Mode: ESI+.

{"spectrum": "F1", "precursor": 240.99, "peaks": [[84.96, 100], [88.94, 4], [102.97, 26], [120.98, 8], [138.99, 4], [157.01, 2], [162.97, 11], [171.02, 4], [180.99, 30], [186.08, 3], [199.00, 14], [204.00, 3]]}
Reads as inorganic or metal-containing ion. (p = 0.80). RT 1.2 min.

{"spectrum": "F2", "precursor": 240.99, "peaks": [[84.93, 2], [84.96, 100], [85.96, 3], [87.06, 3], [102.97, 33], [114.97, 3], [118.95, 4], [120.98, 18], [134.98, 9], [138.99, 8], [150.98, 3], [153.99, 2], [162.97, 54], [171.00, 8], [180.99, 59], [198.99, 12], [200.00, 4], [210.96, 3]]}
Reads as inorganic or metal-containing ion. (p = 0.80). RT 1.2 min.

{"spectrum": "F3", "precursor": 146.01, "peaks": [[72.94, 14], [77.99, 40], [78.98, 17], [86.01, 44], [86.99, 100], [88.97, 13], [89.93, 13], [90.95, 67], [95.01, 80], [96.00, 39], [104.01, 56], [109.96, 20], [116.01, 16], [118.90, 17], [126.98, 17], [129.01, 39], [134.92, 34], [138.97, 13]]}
Reads as inorganic or metal-containing ion. A better scan would help confirm this. (p = 0.57). RT 1.2 min.

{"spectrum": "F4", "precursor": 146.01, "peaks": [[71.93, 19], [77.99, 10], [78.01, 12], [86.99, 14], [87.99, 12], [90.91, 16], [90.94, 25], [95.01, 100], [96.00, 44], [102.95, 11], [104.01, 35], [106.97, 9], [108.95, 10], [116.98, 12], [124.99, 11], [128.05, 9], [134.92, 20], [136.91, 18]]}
Reads as inorganic or metal-containing ion. A better scan would help confirm this. (p = 0.60). RT 1.2 min.

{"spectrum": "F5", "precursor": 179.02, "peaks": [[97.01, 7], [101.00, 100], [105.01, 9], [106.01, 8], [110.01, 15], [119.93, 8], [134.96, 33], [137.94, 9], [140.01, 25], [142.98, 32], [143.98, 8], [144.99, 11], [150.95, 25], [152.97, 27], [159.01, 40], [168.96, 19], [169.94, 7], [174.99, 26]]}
Ion formula probably C4H12NaO2S2+. A better scan would help confirm this. RT 1.2 min.

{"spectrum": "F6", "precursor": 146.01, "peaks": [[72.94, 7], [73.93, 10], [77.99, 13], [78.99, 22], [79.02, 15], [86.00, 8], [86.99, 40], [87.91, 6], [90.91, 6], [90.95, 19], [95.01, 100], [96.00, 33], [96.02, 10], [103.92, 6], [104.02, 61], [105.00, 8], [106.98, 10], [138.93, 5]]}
Reads as inorganic or metal-containing ion. A better scan would help confirm this. (p = 0.51). RT 1.3 min.

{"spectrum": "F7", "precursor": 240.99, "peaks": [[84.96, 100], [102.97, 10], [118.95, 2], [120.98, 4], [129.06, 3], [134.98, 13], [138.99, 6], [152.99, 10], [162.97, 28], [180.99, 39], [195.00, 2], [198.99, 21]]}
Reads as inorganic or metal-containing ion. (p = 0.80). RT 1.4 min.

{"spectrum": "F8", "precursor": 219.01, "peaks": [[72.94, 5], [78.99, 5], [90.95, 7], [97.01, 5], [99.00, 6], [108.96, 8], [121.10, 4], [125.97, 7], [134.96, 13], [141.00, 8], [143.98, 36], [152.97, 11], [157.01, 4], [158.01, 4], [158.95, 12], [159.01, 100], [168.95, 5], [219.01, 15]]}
Reads as inorganic or metal-containing ion. A better scan would help confirm this. (p = 0.73). RT 1.4 min.

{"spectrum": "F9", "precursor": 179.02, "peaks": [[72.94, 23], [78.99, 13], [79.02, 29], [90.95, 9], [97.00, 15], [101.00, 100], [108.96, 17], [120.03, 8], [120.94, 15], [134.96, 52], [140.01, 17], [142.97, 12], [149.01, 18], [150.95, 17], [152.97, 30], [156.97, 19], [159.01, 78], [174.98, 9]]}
Ion formula probably C4H12NaO2S2+. A better scan would help confirm this. RT 1.4 min.

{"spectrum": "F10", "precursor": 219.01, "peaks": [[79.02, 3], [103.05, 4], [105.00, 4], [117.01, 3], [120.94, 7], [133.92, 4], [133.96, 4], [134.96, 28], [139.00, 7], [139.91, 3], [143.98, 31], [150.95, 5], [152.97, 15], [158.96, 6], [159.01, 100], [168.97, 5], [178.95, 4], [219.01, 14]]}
Reads as inorganic or metal-containing ion. A better scan would help confirm this. (p = 0.75). RT 1.5 min.

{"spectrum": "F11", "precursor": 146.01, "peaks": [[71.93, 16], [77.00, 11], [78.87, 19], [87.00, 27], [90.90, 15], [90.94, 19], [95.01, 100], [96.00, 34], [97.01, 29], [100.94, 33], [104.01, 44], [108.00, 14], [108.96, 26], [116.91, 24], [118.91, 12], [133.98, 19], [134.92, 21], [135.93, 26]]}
Reads as inorganic or metal-containing ion. A better scan would help confirm this. (p = 0.61). RT 1.5 min.

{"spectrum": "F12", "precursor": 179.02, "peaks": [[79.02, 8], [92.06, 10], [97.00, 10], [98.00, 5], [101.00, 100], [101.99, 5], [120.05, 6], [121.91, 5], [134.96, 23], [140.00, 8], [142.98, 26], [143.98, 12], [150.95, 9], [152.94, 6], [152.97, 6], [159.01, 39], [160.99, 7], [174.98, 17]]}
Ion formula probably C4H12NaO2S2+. A better scan would help confirm this. (p = 0.77). RT 1.5 min.

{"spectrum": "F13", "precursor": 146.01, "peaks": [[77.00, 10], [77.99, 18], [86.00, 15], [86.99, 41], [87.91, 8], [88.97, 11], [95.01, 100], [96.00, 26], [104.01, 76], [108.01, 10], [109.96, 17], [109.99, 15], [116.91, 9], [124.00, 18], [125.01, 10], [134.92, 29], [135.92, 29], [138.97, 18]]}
Reads as inorganic or metal-containing ion. A better scan would help confirm this. (p = 0.63). RT 1.5 min.

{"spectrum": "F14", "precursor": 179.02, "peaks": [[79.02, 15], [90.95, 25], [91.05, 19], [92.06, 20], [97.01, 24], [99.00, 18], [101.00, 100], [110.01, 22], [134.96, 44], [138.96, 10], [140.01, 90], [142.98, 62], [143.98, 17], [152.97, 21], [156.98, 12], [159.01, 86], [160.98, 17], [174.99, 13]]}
Ion formula probably C4H12NaO2S2+. A better scan would help confirm this. RT 1.6 min.

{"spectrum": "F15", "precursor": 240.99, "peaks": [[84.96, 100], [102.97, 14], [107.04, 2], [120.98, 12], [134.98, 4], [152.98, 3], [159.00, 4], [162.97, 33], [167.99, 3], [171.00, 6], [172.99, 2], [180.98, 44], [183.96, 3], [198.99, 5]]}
Reads as inorganic or metal-containing ion. (p = 0.80). RT 1.7 min.

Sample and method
Instrument: Maxis II HD Bruker q-TOF
Run type: blank
Project: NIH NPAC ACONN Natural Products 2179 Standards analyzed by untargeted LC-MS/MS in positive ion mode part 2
